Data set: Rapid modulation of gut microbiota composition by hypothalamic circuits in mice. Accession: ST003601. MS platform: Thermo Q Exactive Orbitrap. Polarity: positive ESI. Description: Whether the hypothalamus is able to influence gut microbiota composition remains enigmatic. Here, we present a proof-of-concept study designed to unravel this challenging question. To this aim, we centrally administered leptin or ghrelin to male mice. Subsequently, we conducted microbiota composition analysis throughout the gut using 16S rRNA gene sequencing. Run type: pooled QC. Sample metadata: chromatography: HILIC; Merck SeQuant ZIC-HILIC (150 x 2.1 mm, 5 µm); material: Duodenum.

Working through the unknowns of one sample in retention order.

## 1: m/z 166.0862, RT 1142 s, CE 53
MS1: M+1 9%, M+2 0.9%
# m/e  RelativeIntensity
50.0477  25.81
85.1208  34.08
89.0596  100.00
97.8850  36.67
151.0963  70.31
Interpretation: The ion is C9H12NO2+. Much of the strong signal is not assigned to this ion.

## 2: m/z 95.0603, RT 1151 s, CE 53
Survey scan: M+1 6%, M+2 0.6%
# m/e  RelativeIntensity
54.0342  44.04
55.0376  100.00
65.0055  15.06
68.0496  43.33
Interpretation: The ion is C5H7N2+. Much of the strong signal is not assigned to this ion.

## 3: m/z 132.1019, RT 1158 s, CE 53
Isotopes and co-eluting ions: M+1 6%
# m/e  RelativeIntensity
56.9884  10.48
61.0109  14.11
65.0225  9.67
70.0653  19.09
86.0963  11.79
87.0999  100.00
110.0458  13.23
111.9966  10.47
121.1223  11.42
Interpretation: Ion C6H14NO2+, likely [M+H]+ of C6H13NO2; structure open. Much of the strong signal is not assigned to this ion.

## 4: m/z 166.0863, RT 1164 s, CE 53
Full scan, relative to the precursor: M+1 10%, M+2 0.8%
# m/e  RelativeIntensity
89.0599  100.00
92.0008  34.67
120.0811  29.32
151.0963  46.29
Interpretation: Ion C9H12NO2+, likely [M+H]+ of C9H11NO2; structure open. Estimated probability 0.78.
Possible structures for C9H11NO2 [M+H]+ (probability): Phenylalanine, NC(Cc1ccccc1)C(=O)O: 0.11; none of these: 0.89
Peak assignments: 120.0811: C8H10N+ (CH2O2 lost)

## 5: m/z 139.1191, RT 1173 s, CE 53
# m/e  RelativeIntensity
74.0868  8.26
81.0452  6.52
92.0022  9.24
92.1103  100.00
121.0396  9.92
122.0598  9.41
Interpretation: No confident match or formula.

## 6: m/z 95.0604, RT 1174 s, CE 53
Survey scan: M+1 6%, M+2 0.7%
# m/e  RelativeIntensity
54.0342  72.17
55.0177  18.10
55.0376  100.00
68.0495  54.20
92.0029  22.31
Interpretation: The ion is C5H7N2+. Much of the strong signal is not assigned to this ion.

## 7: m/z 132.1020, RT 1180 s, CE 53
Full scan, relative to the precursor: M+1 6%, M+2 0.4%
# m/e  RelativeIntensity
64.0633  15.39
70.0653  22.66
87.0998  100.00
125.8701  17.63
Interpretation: Ion C6H14NO2+, likely [M+H]+ of C6H13NO2; structure open. Much of the strong signal is not assigned to this ion.

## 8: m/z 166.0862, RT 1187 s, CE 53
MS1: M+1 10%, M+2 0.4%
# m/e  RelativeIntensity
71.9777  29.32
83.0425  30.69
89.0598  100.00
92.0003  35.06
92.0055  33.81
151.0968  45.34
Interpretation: Tentative composition C9H12NO2+. Much of the strong signal is not assigned to this ion.

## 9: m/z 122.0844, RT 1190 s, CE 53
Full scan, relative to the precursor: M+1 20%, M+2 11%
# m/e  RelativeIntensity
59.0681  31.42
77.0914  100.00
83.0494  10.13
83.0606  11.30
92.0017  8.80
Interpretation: Fragments with one fitting formula: 83.0606 C4H7N2+.

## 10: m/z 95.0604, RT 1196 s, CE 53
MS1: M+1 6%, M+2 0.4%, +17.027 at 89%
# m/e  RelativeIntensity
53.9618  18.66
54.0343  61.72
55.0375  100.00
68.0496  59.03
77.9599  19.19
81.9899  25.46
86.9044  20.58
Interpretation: The ion is C5H7N2+. May be an in-source fragment. Much of the strong signal is not assigned to this ion.

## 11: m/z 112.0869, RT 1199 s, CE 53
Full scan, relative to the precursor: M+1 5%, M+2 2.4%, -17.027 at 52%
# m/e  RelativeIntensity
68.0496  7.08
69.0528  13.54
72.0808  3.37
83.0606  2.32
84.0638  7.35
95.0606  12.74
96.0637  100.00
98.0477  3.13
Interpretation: The ion is C5H10N3+. Much of the strong signal is not assigned to this ion.

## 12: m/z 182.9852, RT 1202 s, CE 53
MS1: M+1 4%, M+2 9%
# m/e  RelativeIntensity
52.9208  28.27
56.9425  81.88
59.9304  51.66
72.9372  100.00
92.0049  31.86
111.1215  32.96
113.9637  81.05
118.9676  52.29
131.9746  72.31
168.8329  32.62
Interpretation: Likely inorganic or metal-containing ion. Estimated probability 0.80.

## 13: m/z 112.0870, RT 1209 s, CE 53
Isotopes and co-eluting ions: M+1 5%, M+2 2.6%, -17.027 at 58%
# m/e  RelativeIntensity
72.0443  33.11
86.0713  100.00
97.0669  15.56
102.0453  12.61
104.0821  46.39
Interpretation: The ion is C5H10N3+. Much of the strong signal is not assigned to this ion.

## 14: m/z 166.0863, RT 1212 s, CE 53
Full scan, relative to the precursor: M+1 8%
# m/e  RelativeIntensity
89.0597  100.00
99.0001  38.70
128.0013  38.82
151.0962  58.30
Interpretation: The ion is C9H12NO2+. Much of the strong signal is not assigned to this ion.

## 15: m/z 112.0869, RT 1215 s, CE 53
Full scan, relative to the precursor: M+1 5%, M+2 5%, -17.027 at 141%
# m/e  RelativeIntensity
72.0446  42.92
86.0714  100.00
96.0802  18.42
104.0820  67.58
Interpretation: The ion is C5H10N3+. Much of the strong signal is not assigned to this ion.

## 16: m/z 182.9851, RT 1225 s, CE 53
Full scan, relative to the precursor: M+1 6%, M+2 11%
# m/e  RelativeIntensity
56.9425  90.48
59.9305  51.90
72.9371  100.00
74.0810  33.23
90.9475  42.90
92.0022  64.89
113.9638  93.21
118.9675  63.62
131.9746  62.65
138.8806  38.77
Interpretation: Likely inorganic or metal-containing ion. Estimated probability 0.80.
